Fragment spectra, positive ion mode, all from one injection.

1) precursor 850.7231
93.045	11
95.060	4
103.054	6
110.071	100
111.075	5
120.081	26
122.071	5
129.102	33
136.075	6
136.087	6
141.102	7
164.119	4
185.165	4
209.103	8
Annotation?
Small ions: 141.102 C7H13N2O+, 136.087 C7H10N3+, 136.075 C8H10NO+, 129.102 C6H13N2O+, 122.071 C6H8N3+, 120.081 C8H10N+, 110.071 C5H8N3+, 103.054 C8H7+, 93.045 C5H5N2+. The spectrum may be mixed. RT = 16.9 min CE 50.

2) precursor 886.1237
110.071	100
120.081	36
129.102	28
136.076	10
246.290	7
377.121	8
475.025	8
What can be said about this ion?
Small ions: 136.076 C8H10NO+, 129.102 C6H13N2O+, 120.081 C8H10N+, 110.071 C5H8N3+. RT = 16.9 min CE 50.

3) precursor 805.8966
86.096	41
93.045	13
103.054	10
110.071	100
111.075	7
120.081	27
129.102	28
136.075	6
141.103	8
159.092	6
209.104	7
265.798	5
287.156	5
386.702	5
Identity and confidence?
Small ions: 136.075 C8H10NO+, 129.102 C6H13N2O+, 120.081 C8H10N+, 110.071 C5H8N3+, 103.054 C8H7+, 93.045 C5H5N2+, 86.096 C5H12N+. The spectrum may be mixed. RT = 17.0 min CE 50.

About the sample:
Mass spectrometer: Thermo Orbitrap Exploris 240
This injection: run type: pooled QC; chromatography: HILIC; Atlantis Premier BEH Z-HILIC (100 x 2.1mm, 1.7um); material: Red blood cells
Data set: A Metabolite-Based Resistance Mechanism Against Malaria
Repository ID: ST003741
